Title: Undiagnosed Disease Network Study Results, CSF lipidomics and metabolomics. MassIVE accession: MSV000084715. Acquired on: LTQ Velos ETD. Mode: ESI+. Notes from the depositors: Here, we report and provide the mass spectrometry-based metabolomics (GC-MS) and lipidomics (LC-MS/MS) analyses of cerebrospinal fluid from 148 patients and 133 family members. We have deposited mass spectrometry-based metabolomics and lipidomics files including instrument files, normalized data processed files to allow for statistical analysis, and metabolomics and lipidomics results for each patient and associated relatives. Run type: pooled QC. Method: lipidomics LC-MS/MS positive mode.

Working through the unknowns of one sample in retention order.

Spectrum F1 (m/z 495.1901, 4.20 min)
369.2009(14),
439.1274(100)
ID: Ranked ion formulas (unconfirmed): C22H31N4O7S+, score 0.13. Precursor loses C4H8 to 439.1274.

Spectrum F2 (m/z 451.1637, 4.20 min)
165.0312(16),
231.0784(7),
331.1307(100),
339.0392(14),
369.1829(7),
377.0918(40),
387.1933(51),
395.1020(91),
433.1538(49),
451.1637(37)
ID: Ranked ion formulas (unconfirmed): C19H33O8P2+, score 0.60. If right, neutral C19H32O8P2, [M+H]+. Under C19H33O8P2+: main product ions: 433.1538 C19H31O7P2+, 395.1020 C15H25O8P2+, 377.0918 C15H23O7P2+, 369.1829 C19H30O5P+, 339.0392 C11H17O8P2+, 231.0784 C10H16O4P+, 165.0312 C5H10O4P+. Precursor loses H2O to 433.1538, C4H8 to 395.1020.

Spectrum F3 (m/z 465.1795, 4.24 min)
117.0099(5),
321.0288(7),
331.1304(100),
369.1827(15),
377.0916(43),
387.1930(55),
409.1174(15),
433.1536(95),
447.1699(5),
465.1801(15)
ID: Ranked ion formulas (unconfirmed): C20H35O8P2+, score 0.65. If right, neutral C20H34O8P2, [M+H]+. Under C20H35O8P2+: peaks explained: 447.1699 C20H33O7P2+, 433.1536 C19H31O7P2+, 409.1174 C16H27O8P2+, 377.0916 C15H23O7P2+, 369.1827 C19H30O5P+, 321.0288 C11H15O7P2+. Precursor loses CH4O to 433.1536, C4H8 to 409.1174.

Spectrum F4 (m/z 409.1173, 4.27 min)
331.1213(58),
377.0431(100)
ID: Likely metal adduct ion. A better scan would help confirm this.

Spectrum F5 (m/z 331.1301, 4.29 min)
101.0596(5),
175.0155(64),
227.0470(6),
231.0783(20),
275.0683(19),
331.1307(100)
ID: Ion formula probably C15H24O6P+.
Candidates for C15H23O6P [M+H]+, with the chance of each: CCCCOP(=O)(OCC1(CO)COC1)Oc1ccccc1 (in silico) 15%; something else 85%
Annotated peaks: m/z 101.0596 C5H9O2+; m/z 175.0155 C6H8O4P+; m/z 227.0470 C10H12O4P+; m/z 231.0783 C10H16O4P+; m/z 275.0683 C11H16O6P+; m/z 331.1307 C15H24O6P+ precursor

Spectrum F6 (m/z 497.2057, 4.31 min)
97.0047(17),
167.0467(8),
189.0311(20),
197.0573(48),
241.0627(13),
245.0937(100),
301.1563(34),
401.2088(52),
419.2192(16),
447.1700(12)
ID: Ion formula probably C21H39O9P2+.
Annotated peaks: m/z 97.0047 CH6O3P+; m/z 167.0467 C5H12O4P+; m/z 189.0311 C7H10O4P+; m/z 197.0573 C6H14O5P+; m/z 241.0627 C11H14O4P+; m/z 245.0937 C11H18O4P+; m/z 301.1563 C15H26O4P+; m/z 401.2088 C20H34O6P+; m/z 447.1700 C20H33O7P2+

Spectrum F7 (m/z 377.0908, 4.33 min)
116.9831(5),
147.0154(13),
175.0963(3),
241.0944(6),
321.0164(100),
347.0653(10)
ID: Likely calcium adduct ion: CaC17H21O7+. A better scan would help confirm this.

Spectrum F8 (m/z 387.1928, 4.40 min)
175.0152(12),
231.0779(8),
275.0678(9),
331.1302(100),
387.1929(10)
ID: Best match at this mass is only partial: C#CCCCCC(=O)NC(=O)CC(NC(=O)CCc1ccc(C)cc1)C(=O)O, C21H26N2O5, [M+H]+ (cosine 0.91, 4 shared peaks). Ranked ion formulas (unconfirmed): C19H32O6P+, score 0.55; C24H28NaO3+, score 0.08. If right, neutral C19H31O6P, [M+H]+. Under C19H32O6P+: main product ions: 331.1302 C15H24O6P+, 275.0678 C11H16O6P+, 231.0779 C10H16O4P+, 175.0152 C6H8O4P+. Precursor loses C4H8 to 331.1302.

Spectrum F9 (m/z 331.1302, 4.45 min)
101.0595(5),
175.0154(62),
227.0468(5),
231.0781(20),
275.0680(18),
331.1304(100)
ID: Ion formula probably C15H24O6P+.
Candidates for C15H23O6P [M+H]+, with the chance of each: CCCCOP(=O)(OCC1(CO)COC1)Oc1ccccc1 (in silico) 15%; something else 85%
Annotated peaks: m/z 101.0595 C5H9O2+; m/z 175.0154 C6H8O4P+; m/z 227.0468 C10H12O4P+; m/z 231.0781 C10H16O4P+; m/z 275.0680 C11H16O6P+; m/z 331.1304 C15H24O6P+ precursor

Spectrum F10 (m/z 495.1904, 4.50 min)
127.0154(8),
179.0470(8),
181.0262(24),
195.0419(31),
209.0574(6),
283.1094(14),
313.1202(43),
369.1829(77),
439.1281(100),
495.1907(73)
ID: Ranked ion formulas (unconfirmed): C21H37O9P2+, score 0.78. If right, neutral C21H36O9P2, [M+H]+. Under C21H37O9P2+: fragment formulas: 439.1281 C17H29O9P2+, 369.1829 C19H30O5P+, 313.1202 C15H22O5P+, 283.1094 C14H20O4P+, 209.0574 C7H14O5P+, 195.0419 C6H12O5P+, 181.0262 C5H10O5P+, 179.0470 C6H12O4P+, 127.0154 C2H8O4P+. Precursor loses C4H8 to 439.1281.

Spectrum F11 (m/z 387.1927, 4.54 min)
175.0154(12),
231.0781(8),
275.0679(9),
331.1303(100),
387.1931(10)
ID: Ranked ion formulas (unconfirmed): C19H32O6P+, score 0.56; C24H28NaO3+, score 0.09. If right, neutral C19H31O6P, [M+H]+. Under C19H32O6P+: main product ions: 331.1303 C15H24O6P+, 275.0679 C11H16O6P+, 231.0781 C10H16O4P+, 175.0154 C6H8O4P+. Precursor loses C4H8 to 331.1303.

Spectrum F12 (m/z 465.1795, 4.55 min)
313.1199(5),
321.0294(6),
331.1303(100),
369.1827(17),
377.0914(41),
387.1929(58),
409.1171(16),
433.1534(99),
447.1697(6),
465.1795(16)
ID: Ranked ion formulas (unconfirmed): C20H35O8P2+, score 0.62. If right, neutral C20H34O8P2, [M+H]+. Under C20H35O8P2+: fragments: 447.1697 C20H33O7P2+, 433.1534 C19H31O7P2+, 409.1171 C16H27O8P2+, 377.0914 C15H23O7P2+, 369.1827 C19H30O5P+, 321.0294 C11H15O7P2+, 313.1199 C15H22O5P+. Precursor loses CH4O to 433.1534, C4H8 to 409.1171.

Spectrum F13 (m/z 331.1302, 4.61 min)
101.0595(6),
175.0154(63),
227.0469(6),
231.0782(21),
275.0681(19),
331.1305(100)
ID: Ion formula probably C15H24O6P+.
Candidates for C15H23O6P [M+H]+, with the chance of each: CCCCOP(=O)(OCC1(CO)COC1)Oc1ccccc1 (in silico) 15%; something else 85%
Annotated peaks: m/z 101.0595 C5H9O2+; m/z 175.0154 C6H8O4P+; m/z 227.0469 C10H12O4P+; m/z 231.0782 C10H16O4P+; m/z 275.0681 C11H16O6P+; m/z 331.1305 C15H24O6P+ precursor

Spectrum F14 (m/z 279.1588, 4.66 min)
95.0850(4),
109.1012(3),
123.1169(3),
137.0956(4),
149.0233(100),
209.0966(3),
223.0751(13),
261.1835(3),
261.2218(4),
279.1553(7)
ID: C16H23O4+; most likely C16H22O4 as [M+H]+. No structure assigned.
Candidates for C16H22O4 [M+H]+, with the chance of each: Dibutyl phthalate, CCCCOC(=O)c1ccccc1C(=O)OCCCC 30%; Diisobutyl phthalate, CC(C)COC(=O)c1ccccc1C(=O)OCC(C)C 7%; MEHP, CCCCC(CC)COC(=O)c1ccccc1C(=O)O 5%; something else 58%
Annotated peaks: m/z 137.0956 C9H13O+; m/z 149.0233 C8H5O3+

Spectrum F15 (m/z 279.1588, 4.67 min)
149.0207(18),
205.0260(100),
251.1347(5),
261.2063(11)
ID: Composition C16H23O4+; not identified further. A better scan would help confirm this. Much of the strong signal is not assigned to this ion.
